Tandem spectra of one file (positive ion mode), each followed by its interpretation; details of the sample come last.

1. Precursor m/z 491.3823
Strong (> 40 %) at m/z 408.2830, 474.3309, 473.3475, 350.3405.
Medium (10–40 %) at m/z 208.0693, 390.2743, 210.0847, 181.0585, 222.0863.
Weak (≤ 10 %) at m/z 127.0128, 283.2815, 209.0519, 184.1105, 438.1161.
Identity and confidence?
Tentative composition C29H51N2O4+. This scan alone may not settle the call. Much of the strong signal is not assigned to this ion. Observed at 41.8 min.

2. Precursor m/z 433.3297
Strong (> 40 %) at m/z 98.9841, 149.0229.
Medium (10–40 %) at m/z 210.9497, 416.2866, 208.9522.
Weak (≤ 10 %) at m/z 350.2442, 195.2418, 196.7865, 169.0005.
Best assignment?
Tentative composition C27H45O4+. Much of the strong signal is not assigned to this ion. Observed at 40.9 min.

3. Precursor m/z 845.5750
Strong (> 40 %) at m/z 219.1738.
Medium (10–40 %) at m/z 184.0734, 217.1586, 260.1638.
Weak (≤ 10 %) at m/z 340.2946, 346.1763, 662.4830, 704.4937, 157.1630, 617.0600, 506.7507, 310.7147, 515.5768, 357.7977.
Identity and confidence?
A weak lead: PC 40:9, C48H78NO8P, [M+NH4]+. This scan alone may not settle the call. (p = 0.69). Observed at 40.9 min.
Peak assignments: m/z 346.1763 C16H29NO5P+; m/z 260.1638 C16H22NO2+; m/z 219.1738 C15H23O+; m/z 217.1586 C15H21O+; m/z 184.0734 C5H15NO4P+

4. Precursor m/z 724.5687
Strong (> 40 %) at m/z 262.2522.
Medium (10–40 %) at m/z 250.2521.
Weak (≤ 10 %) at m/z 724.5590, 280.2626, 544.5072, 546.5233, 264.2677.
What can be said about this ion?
A weak lead: HexCer 36:3;O2, C42H77NO8, [M+H]+. (p = 0.64). Observed at 41.3 min.
Peak assignments: m/z 546.5233 C36H68NO2+; m/z 544.5072 C36H66NO2+; m/z 280.2626 C18H34NO+; m/z 262.2522 C18H32N+; m/z 250.2521 C17H32N+

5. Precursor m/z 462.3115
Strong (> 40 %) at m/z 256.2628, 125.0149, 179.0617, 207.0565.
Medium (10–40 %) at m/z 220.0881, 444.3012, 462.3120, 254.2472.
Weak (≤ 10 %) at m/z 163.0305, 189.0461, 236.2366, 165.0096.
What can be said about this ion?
Tentative formulas, best first: C27H45NO3P+ (score 0.81, explains 100%); C28H45ClNO2+ (score 0.19, explains 100%). Losses from the precursor: H2O to 444.3012. Observed at 40.2 min.

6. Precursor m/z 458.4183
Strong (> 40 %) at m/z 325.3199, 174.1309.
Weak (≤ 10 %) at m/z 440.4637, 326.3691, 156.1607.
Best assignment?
Ion formula C27H56NO4+; adduct and structure open. This scan alone may not settle the call. Observed at 42.8 min.

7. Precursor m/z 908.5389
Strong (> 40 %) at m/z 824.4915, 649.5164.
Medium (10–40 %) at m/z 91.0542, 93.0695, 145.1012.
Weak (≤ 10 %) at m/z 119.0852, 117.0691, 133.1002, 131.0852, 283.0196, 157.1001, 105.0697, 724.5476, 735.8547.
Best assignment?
By mass alone: 145.1012 C11H13+, 131.0852 C10H11+, 119.0852 C9H11+, 117.0691 C9H9+, 105.0697 C8H9+, 93.0695 C7H9+, 91.0542 C7H7+. Observed at 41.7 min.

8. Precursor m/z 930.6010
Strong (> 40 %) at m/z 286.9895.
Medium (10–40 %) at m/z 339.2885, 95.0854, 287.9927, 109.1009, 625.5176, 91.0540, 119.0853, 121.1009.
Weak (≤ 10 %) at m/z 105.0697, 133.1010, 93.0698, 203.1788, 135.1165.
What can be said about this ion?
A weak lead: PI 40:5, C49H85O13P, [M+NH4]+. (p = 0.52). Observed at 44.7 min.
Peak assignments: m/z 339.2885 C21H39O3+; m/z 203.1788 C15H23+; m/z 135.1165 C10H15+; m/z 133.1010 C10H13+; m/z 121.1009 C9H13+; m/z 119.0853 C9H11+; m/z 109.1009 C8H13+; m/z 105.0697 C8H9+; m/z 95.0854 C7H11+; m/z 93.0698 C7H9+; m/z 91.0540 C7H7+

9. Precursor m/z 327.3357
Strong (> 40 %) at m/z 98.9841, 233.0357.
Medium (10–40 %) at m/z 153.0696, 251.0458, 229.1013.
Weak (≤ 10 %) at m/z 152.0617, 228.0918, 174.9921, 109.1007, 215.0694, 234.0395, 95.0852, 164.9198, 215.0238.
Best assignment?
By mass alone: 109.1007 C8H13+, 95.0852 C7H11+. Observed at 39.8 min.

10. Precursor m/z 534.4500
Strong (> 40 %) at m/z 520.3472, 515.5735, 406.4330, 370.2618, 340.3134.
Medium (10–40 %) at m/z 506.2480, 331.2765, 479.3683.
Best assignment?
Tentative composition C33H60NO4+. This scan alone may not settle the call. Observed at 45.2 min.

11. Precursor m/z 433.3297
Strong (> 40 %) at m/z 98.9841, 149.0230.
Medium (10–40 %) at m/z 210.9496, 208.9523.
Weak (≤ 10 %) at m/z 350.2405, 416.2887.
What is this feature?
Tentative composition C27H45O4+. Much of the strong signal is not assigned to this ion. Observed at 43.0 min.

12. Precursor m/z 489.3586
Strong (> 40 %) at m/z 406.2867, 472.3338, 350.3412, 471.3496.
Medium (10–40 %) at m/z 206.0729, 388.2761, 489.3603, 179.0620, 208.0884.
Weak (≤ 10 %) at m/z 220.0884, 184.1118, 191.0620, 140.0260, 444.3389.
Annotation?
Tentative formulas, best first: C29H50N2O2P+ (score 0.28, explains 100%). Losses from the precursor: NH3 to 472.3338, H2O to 471.3496. Observed at 45.3 min.

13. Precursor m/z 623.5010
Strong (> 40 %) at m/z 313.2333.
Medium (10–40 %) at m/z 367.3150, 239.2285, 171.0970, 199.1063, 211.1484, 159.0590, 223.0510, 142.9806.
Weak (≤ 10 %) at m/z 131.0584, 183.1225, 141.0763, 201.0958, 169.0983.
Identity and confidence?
Ion formula C41H67O4+; adduct and structure open. This scan alone may not settle the call. Much of the strong signal is not assigned to this ion. Observed at 43.4 min.

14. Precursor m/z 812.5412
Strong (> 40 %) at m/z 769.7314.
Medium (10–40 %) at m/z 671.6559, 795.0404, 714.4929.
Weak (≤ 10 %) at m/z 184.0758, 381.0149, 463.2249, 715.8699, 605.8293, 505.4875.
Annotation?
Tentative composition C44H79NO10P+. This scan alone may not settle the call. Much of the strong signal is not assigned to this ion. Observed at 44.3 min.

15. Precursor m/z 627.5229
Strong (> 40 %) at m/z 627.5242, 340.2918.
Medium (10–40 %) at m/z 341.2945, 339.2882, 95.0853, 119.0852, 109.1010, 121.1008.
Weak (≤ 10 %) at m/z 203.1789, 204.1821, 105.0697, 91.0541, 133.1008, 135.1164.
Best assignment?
By mass alone: 135.1164 C10H15+, 133.1008 C10H13+, 121.1008 C9H13+, 119.0852 C9H11+, 109.1010 C8H13+, 105.0697 C8H9+, 95.0853 C7H11+, 91.0541 C7H7+. Observed at 44.7 min.

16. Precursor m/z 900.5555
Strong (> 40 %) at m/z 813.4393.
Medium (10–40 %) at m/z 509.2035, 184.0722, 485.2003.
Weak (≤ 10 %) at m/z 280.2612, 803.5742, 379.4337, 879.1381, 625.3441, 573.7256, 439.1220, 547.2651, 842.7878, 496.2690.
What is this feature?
Ion formula C47H83NO13P+; adduct and structure open. This ion alone may not settle the call. Observed at 42.2 min.

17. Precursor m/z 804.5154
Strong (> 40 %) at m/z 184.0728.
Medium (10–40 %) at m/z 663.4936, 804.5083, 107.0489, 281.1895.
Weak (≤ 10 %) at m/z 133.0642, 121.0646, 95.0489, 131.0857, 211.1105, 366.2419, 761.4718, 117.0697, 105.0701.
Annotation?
By mass alone: 131.0857 C10H11+, 121.0646 C8H9O+, 107.0489 C7H7O+, 95.0489 C6H7O+. Observed at 41.6 min.

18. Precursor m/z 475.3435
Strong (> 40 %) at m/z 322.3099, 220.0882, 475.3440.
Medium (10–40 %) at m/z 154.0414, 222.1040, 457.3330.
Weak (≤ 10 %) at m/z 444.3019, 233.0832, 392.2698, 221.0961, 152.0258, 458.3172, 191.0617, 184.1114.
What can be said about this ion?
Tentative formulas, best first: C29H48ClN2O+ (score 0.09, explains 100%). Losses from the precursor: H2O to 457.3330. Observed at 40.4 min.

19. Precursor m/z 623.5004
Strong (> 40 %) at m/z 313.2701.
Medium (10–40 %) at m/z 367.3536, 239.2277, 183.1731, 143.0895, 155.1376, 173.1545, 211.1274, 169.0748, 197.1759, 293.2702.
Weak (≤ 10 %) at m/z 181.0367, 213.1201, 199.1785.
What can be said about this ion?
Ion formula C41H67O4+; adduct and structure open. This scan alone may not settle the call. Much of the strong signal is not assigned to this ion. Observed at 44.3 min.

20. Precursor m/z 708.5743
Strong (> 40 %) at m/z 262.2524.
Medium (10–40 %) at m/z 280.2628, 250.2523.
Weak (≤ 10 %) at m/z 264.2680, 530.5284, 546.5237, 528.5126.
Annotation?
Likely the lipid HexCer 36:2;O2 (C42H79NO8, [M+H-H2O]+). (p = 0.76). Observed at 43.0 min.
Peak assignments: m/z 280.2628 C18H34NO+; m/z 264.2680 C18H34N+; m/z 262.2524 C18H32N+; m/z 250.2523 C17H32N+

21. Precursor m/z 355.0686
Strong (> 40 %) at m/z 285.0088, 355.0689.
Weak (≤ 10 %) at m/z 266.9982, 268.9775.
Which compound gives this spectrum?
Likely siloxane background ion. (p = 0.95). Observed at 39.8 min.

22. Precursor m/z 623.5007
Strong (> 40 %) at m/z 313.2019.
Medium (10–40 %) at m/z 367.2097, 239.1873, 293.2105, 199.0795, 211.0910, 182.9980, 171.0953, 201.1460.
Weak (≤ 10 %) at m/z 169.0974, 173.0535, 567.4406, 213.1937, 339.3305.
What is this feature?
Ion formula C41H67O4+; adduct and structure open. This scan alone may not settle the call. Much of the strong signal is not assigned to this ion. Observed at 42.2 min.

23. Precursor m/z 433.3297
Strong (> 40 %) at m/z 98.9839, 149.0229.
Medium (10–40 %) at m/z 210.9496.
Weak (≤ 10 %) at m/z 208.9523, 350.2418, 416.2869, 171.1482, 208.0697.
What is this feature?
Tentative composition C27H45O4+. Much of the strong signal is not assigned to this ion. Observed at 39.8 min.

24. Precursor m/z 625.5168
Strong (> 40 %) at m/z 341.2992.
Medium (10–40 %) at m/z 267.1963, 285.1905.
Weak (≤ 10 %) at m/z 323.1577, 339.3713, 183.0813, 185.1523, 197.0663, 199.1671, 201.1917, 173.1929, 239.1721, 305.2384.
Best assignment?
Ion formula C41H69O4+; adduct and structure open. This scan alone may not settle the call. Much of the strong signal is not assigned to this ion. Observed at 40.6 min.

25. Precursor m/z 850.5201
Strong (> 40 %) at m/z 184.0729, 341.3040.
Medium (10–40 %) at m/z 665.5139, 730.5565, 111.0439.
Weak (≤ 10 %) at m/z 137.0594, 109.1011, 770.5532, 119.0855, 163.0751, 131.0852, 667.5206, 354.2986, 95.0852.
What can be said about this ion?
By mass alone: 131.0852 C10H11+, 119.0855 C9H11+, 111.0439 C6H7O2+, 109.1011 C8H13+, 95.0852 C7H11+. Observed at 42.8 min.

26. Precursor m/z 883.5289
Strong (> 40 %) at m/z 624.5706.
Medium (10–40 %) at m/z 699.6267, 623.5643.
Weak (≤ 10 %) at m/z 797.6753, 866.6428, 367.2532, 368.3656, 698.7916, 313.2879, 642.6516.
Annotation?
Tentative composition C47H80O13P+. This scan alone may not settle the call. Observed at 42.4 min.

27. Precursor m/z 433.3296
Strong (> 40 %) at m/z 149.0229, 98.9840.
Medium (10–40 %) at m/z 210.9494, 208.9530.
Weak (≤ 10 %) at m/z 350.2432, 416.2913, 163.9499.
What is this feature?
Tentative composition C27H45O4+. Much of the strong signal is not assigned to this ion. Observed at 41.9 min.

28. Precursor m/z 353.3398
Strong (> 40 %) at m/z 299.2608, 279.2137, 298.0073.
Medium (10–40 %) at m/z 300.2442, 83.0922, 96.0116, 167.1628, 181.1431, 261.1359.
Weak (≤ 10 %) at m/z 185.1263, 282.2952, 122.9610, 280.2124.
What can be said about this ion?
Tentative composition C23H45O2+. This scan alone may not settle the call. Observed at 44.4 min.

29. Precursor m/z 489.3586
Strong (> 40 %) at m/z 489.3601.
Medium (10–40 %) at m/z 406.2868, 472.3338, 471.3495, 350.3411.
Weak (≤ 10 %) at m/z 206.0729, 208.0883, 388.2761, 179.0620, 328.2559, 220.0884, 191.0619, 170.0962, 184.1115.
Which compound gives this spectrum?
Tentative formulas, best first: C30H50ClN2O+ (score 0.27, explains 94%). Losses from the precursor: NH3 to 472.3338, H2O to 471.3495. Observed at 41.1 min.

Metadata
Species: Mus musculus
MS platform: LTQ Orbitrap Velos
Study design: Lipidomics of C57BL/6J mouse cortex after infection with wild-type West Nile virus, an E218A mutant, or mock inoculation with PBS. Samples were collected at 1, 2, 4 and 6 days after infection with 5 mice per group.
Sample metadata: treatment: West Nile virus E218A mutant; material: brain cortex; method: LC-MS/MS lipidomics, positive mode, C18 150 mm; extract: MPLEx chloroform/methanol, lipid phase; time: 4 days; strain: C57BL/6J
Study: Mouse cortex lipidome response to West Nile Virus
